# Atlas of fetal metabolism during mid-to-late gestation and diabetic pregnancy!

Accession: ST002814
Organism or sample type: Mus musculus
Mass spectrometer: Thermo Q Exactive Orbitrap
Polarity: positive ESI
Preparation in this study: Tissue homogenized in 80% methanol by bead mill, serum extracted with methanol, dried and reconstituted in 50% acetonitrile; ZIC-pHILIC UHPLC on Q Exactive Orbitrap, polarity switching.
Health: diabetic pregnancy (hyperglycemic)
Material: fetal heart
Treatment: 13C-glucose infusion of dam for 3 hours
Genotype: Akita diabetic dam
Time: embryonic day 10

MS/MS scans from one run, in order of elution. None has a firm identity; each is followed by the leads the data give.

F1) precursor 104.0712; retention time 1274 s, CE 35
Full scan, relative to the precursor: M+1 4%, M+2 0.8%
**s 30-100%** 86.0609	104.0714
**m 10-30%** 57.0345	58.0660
[M+H]+ of C4H9NO2; best candidate, uncertain: 3-aminoisobutanoic acid, CC(CN)C(=O)O. (p = 0.62).
Annotated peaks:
  104.0714 C4H10NO2+ precursor
  86.0609 C4H8NO+ (loss of H2O)
  58.0660 C3H8N+ (loss of CH2O2)
  57.0345 C3H5O+ (loss of CH5NO)
Chance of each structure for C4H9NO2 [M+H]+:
  3-aminoisobutanoic acid, CC(CN)C(=O)O 62%
  something else 38%

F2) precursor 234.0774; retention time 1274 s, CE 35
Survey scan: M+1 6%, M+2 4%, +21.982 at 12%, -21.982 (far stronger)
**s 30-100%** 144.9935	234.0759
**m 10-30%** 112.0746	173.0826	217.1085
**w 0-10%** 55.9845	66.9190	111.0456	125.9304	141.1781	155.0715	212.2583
[M+Na]+ of C7H17NO4S; best candidate, uncertain: C[N+](C)(CCO)CCCS(=O)(=O)[O-]. (p = 0.58).
Annotated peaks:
  234.0759 C7H17NNaO4S+ precursor
  144.9935 C3H6NaO3S+ (loss of C4H11NO)
  112.0746 C4H11NNaO+ (loss of C3H6O3S)
  111.0456 C6H7O2+ (loss of CH10NNaO2S)
Chance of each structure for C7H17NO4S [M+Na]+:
  C[N+](C)(CCO)CCCS(=O)(=O)[O-] 58%
  something else 42%

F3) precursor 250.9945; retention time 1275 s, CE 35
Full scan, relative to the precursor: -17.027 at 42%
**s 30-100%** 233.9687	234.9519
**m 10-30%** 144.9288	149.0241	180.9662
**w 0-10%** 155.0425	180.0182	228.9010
Reads as inorganic or metal-containing ion. (p = 0.80)

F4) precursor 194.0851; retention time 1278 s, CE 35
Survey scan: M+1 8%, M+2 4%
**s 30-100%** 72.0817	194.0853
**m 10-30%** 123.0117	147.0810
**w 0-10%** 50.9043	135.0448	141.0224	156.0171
Tentative composition C7H16NO3S+. (p = 0.77).
Annotated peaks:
  194.0853 C7H16NO3S+ precursor
  123.0117 C3H7O3S+ (loss of C4H9N)
  72.0817 C4H10N+ (loss of C3H6O3S)

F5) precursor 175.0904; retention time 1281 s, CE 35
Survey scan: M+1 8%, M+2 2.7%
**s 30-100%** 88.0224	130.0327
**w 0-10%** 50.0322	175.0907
Likely formula C7H14N2OS ([M+H]+, ion C7H15N2OS+). (p = 0.72).
Annotated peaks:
  175.0907 C7H15N2OS+ precursor
  130.0327 C5H8NOS+ (loss of C2H7N)
  88.0224 C3H6NS+ (loss of C4H9NO)

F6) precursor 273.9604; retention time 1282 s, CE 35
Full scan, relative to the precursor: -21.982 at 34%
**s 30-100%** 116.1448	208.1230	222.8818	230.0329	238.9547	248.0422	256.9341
Tentative composition C12H4Cl2FNNa+. This scan alone may not settle the call. Much of the strong signal is not assigned to this ion.

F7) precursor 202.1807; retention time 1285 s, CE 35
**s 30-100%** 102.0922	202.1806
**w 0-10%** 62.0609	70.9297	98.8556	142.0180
[M+H]+ of C11H23NO2, probably 4-Hydroxy-1-(2-hydroxyethyl)-2,2,6,6-tetramethylpiperidine, CC1(C)CC(O)CC(C)(C)N1CCO. (p = 0.77) The spectrum may be mixed.
Annotated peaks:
  202.1806 C11H24NO2+ precursor
  102.0922 C5H12NO+ (loss of C6H12O)
  62.0609 C2H8NO+ (loss of C9H16O)
Chance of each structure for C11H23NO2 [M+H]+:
  4-Hydroxy-1-(2-hydroxyethyl)-2,2,6,6-tetramethylpiperidine, CC1(C)CC(O)CC(C)(C)N1CCO 77%
  1-(methoxymethyl)-2,2,6,6-tetramethylpiperidin-4-ol, COCN1C(C)(C)CC(O)CC1(C)C 3%
  something else 20%

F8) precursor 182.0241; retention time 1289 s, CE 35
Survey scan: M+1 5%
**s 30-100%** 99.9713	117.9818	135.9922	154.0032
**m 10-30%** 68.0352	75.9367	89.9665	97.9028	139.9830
Reads as inorganic or metal-containing ion. (p = 0.80)
